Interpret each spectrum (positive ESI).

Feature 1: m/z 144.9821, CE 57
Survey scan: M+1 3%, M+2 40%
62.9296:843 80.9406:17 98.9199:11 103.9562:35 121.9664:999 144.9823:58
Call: Reads as inorganic or metal-containing ion. Confidence 0.80. Elutes at 1.1 min.

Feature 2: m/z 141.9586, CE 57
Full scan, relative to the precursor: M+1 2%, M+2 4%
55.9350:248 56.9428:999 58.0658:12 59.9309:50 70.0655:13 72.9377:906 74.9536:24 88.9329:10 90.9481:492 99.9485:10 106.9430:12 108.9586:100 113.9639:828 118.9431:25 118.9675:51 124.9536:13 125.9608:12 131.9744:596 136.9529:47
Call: Reads as inorganic or metal-containing ion. Confidence 0.80. Elutes at 1.1 min.

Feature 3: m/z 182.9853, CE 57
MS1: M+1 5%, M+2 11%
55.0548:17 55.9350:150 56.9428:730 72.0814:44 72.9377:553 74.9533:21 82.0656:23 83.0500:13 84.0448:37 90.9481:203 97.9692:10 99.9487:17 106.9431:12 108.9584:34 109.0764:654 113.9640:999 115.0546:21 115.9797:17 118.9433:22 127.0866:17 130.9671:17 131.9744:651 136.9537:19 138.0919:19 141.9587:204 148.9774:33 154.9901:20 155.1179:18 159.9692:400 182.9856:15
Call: Reads as inorganic or metal-containing ion. Confidence 0.80. Elutes at 1.2 min.

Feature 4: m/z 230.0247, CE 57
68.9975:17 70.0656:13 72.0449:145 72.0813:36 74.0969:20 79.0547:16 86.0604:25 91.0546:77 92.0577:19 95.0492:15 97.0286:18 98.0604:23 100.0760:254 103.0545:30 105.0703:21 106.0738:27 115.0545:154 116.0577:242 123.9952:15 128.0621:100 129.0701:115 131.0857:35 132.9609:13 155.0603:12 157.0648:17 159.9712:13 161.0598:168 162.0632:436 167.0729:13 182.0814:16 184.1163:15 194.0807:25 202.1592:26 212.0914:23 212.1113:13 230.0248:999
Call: Composition C9H10Cl2N3+; not identified further. This scan alone may not settle the call. The spectrum may be mixed. Elutes at 1.1 min.

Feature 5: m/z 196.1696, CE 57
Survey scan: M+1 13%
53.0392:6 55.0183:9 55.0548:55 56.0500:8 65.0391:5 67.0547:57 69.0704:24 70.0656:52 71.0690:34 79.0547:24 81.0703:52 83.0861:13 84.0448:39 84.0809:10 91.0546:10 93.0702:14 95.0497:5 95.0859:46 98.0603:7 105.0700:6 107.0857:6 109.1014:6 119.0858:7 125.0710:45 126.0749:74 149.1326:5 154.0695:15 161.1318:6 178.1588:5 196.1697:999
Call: Composition C12H22NO+; not identified further. Confidence 1.00. Elutes at 1.1 min.
Peak assignments: 53.0392: C4H5+; 55.0183: C3H3O+; 55.0548: C4H7+; 56.0500: C3H6N+; 65.0391: C5H5+; 67.0547: C5H7+; 69.0704: C5H9+; 70.0656: C4H8N+; 79.0547: C6H7+; 81.0703: C6H9+; 83.0861: C6H11+; 84.0448: C4H6NO+; 84.0809: C5H10N+; 91.0546: C7H7+; 93.0702: C7H9+; 95.0497: C6H7O+; 95.0859: C7H11+; 98.0603: C5H8NO+; 105.0700: C8H9+; 107.0857: C8H11+; 109.1014: C8H13+; 119.0858: C9H11+; 149.1326: C11H17+; 178.1588: C12H20N+; 196.1697: C12H22NO+ (precursor)

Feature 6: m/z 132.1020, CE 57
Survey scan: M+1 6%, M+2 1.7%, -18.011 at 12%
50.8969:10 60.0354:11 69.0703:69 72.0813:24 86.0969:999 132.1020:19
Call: Tentatively Leucine, CC(C)CC(N)C(=O)O or a related isomer (C6H13NO2, [M+H]+). Likely class: Carboxylic acids and derivatives. Confidence 0.55. Elutes at 1.2 min.
Peak assignments: 69.0703: C5H9+; 86.0969: C5H12N+; 132.1020: C6H14NO2+ (precursor)
Structure candidates for C6H13NO2 [M+H]+, most likely first: Leucine, CC(C)CC(N)C(=O)O, p=27%; Isoleucine, CCC(C)C(N)C(=O)O, p=9%; none of these, p=64%

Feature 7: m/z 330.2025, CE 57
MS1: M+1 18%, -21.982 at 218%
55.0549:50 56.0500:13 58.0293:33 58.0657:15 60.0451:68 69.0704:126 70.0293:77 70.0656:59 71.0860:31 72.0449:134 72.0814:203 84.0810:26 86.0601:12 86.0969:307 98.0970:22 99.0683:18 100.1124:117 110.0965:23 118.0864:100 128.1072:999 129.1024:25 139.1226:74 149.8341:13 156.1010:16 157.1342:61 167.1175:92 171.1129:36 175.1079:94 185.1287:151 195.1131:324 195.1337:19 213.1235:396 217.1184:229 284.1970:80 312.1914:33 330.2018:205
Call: Likely formula C15H27N3O5 ([M+H]+, ion C15H28N3O5+). Likely class: Carboxylic acids and derivatives. Confidence 0.86. Elutes at 1.1 min.
Peak assignments: 55.0549: C4H7+; 60.0451: C2H6NO+; 69.0704: C5H9+; 70.0293: C3H4NO+; 70.0656: C4H8N+; 72.0449: C3H6NO+; 72.0814: C4H10N+; 86.0969: C5H12N+; 100.1124: C6H14N+; 118.0864: C5H12NO2+; 128.1072: C7H14NO+; 139.1226: C8H15N2+; 157.1342: C8H17N2O+; 167.1175: C9H15N2O+; 175.1079: C7H15N2O3+; 185.1287: C9H17N2O2+; 195.1131: C10H15N2O2+; 213.1235: C10H17N2O3+; 217.1184: C9H17N2O4+; 284.1970: C14H26N3O3+; 330.2018: C15H28N3O5+ (precursor)

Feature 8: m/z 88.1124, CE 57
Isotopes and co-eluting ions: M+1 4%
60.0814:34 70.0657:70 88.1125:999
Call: Composition C5H14N+; not identified further. This scan alone may not settle the call. Elutes at 1.1 min.

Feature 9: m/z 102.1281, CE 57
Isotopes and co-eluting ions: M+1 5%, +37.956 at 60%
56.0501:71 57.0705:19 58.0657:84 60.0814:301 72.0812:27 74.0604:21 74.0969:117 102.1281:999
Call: Composition C6H16N+; not identified further. Likely class: Organonitrogen compounds. This scan alone may not settle the call. Confidence 0.96. Elutes at 1.1 min.
Peak assignments: 57.0705: C4H9+; 58.0657: C3H8N+; 60.0814: C3H10N+; 72.0812: C4H10N+; 74.0969: C4H12N+; 102.1281: C6H16N+ (precursor)

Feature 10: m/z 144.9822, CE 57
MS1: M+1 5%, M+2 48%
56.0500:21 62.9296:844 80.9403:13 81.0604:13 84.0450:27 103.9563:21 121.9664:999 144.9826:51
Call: Reads as inorganic or metal-containing ion. Confidence 0.80. Elutes at 1.2 min.

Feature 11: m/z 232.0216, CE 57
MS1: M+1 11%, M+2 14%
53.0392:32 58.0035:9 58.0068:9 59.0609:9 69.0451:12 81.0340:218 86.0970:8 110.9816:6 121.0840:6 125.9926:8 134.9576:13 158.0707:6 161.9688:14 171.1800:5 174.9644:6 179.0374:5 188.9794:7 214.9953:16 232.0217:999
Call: Composition C9H10Cl2N3+; not identified further. The selected precursor is its M+2 isotope peak. Elutes at 1.1 min.

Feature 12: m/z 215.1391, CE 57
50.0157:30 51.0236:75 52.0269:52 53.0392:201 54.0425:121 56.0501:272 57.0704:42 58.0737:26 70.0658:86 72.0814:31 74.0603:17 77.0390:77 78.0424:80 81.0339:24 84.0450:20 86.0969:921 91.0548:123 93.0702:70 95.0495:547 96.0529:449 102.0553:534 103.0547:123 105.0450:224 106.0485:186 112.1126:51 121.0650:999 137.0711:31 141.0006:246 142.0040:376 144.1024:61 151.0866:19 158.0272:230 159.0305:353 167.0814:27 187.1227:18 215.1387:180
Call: Best ion formula, uncertain: C10H19N2O3+. This scan alone may not settle the call. Confidence 0.71. The spectrum may be mixed. Elutes at 1.2 min.
Peak assignments: 51.0236: C4H3+; 53.0392: C4H5+; 56.0501: C3H6N+; 57.0704: C4H9+; 70.0658: C4H8N+; 77.0390: C6H5+; 86.0969: C5H12N+; 91.0548: C7H7+; 93.0702: C7H9+; 95.0495: C6H7O+; 102.0553: C4H8NO2+; 103.0547: C8H7+; 105.0450: C6H5N2+; 112.1126: C7H14N+; 121.0650: C8H9O+; 144.1024: C7H14NO2+; 215.1387: C10H19N2O3+ (precursor)

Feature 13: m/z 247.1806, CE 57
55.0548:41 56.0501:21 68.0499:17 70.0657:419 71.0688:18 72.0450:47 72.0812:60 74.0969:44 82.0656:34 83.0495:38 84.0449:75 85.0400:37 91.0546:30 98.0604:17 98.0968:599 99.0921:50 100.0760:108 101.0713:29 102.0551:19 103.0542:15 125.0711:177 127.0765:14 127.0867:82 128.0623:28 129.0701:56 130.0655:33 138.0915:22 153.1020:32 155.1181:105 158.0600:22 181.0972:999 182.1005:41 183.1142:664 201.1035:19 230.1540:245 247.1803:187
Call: Likely formula C15H22N2O ([M+H]+, ion C15H23N2O+). The spectrum may be mixed. Elutes at 1.2 min.

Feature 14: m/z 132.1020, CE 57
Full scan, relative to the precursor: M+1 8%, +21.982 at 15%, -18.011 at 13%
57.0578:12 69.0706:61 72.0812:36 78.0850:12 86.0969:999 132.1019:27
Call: Tentatively Leucine, CC(C)CC(N)C(=O)O or a related isomer (C6H13NO2, [M+H]+). Likely class: Carboxylic acids and derivatives. Confidence 0.55. Elutes at 1.1 min.
Peak assignments: 69.0706: C5H9+; 86.0969: C5H12N+; 132.1019: C6H14NO2+ (precursor)
Structure candidates for C6H13NO2 [M+H]+, most likely first: Leucine, CC(C)CC(N)C(=O)O, p=27%; Isoleucine, CCC(C)C(N)C(=O)O, p=9%; none of these, p=64%

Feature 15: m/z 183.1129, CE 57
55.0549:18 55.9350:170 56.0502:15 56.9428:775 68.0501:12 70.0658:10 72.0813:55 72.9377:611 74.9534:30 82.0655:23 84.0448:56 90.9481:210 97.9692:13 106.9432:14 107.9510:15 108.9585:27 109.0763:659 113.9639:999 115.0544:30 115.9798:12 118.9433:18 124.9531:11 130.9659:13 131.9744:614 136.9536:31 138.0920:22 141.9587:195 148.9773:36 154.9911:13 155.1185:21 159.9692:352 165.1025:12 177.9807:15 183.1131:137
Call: Composition C9H15N2O2+; not identified further. May be an in-source fragment. Much of the strong signal is not assigned to this ion. The spectrum may be mixed. Elutes at 1.2 min.

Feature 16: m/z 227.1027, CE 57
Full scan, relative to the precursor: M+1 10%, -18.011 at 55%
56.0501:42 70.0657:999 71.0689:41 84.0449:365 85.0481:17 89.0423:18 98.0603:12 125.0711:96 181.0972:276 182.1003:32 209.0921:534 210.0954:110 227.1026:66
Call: Tentatively Cyclo(Pro-Glu), O=C(O)CCC1NC(=O)C2CCCN2C1=O or a related isomer (C10H14N2O4, [M+H]+). Confidence 0.64. Elutes at 1.1 min.
Peak assignments: 56.0501: C3H6N+; 70.0657: C4H8N+; 84.0449: C4H6NO+; 125.0711: C6H9N2O+; 181.0972: C9H13N2O2+; 209.0921: C10H13N2O3+; 227.1026: C10H15N2O4+ (precursor)
Structure candidates for C10H14N2O4 [M+H]+, most likely first: Cyclo(Pro-Glu), O=C(O)CCC1NC(=O)C2CCCN2C1=O, p=64%; CC(C(=O)O)N1CC(=O)N2CCCC2C1=O, p=4%; none of these, p=32%

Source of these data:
Instrument: Thermo Q Exactive HF hybrid Orbitrap
Sample: run type: pooled QC; chromatography: HILIC; ACQUITY UPLC BEH Amide (150 x 2.1mm,1.7um); material: Media; sample source: bacterial growth media; factor: Pool
Project: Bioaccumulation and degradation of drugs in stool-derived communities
